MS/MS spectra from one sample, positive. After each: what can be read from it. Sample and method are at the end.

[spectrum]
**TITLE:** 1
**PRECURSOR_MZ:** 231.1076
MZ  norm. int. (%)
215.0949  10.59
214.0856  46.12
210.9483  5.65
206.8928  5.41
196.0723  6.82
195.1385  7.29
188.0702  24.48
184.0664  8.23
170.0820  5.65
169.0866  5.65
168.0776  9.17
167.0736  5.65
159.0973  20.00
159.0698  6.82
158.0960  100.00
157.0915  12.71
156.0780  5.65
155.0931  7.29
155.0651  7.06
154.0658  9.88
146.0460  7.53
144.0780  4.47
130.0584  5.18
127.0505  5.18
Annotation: By mass alone: 158.0960 C11H12N+. RT = 2.4 min

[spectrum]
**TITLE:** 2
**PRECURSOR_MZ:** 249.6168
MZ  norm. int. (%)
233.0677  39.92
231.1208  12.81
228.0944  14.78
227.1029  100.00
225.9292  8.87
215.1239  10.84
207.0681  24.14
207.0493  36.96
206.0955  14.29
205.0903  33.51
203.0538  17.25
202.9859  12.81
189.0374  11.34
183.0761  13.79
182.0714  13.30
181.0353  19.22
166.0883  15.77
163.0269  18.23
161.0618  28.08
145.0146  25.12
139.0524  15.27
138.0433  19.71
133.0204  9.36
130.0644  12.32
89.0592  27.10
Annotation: Not annotated. RT = 2.8 min

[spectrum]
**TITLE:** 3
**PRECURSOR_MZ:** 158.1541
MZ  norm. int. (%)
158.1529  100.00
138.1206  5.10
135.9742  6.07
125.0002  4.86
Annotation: Best ion formula, uncertain: C9H20NO+. RT = 4.6 min

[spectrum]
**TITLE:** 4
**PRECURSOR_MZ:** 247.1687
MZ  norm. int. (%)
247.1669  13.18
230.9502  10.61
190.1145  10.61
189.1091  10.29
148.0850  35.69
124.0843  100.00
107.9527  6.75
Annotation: Best ion formula, uncertain: C16H23O2+. A better scan would help confirm this. Much of the strong signal is not assigned to this ion. RT = 7.8 min

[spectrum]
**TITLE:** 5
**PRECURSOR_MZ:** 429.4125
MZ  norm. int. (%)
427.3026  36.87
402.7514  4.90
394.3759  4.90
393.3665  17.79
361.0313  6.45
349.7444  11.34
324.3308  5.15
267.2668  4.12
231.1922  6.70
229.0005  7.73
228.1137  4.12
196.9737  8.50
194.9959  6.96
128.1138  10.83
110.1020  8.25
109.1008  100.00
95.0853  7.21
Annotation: By mass alone: 109.1008 C8H13+, 95.0853 C7H11+. RT = 8.4 min

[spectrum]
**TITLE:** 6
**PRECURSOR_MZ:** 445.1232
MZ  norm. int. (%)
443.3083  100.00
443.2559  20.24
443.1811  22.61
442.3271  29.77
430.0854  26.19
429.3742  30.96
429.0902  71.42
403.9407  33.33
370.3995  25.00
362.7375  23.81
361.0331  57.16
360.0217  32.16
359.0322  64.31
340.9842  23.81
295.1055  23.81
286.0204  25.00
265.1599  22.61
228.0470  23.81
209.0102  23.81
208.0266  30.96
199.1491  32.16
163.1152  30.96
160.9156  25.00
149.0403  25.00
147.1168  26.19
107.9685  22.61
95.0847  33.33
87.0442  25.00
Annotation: Likely siloxane background ion. A better scan would help confirm this. Estimated probability 0.77. RT = 8.6 min

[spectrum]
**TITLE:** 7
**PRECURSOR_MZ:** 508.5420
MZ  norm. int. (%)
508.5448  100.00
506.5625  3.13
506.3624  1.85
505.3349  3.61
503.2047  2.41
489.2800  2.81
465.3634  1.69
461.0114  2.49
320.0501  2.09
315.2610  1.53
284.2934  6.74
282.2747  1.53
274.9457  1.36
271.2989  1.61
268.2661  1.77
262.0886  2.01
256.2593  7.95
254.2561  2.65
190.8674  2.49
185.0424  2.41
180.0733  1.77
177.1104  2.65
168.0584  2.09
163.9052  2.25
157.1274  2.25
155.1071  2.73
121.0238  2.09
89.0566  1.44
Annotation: Best ion formula, uncertain: C34H70NO+. A better scan would help confirm this. RT = 9.2 min

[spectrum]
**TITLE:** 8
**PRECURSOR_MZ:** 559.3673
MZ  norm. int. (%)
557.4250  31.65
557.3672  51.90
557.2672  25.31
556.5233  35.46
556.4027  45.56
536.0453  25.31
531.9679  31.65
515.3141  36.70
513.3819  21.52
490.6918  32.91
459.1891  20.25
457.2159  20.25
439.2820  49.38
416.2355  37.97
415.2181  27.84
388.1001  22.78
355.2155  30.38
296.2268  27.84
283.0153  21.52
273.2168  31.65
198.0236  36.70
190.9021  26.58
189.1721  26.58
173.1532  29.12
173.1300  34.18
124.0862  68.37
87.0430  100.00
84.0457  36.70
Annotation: By mass alone: 124.0862 C6H10N3+, 87.0430 C4H7O2+. RT = 9.5 min

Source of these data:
Source: Homo sapiens
Acquired on: maXis
Study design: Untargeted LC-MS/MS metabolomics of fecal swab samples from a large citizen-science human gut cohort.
Material: feces
Extract: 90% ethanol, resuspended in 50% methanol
Clinical group: unhealthy (not otherwise specified)
Data set: AmericanGut3K dataset
Repository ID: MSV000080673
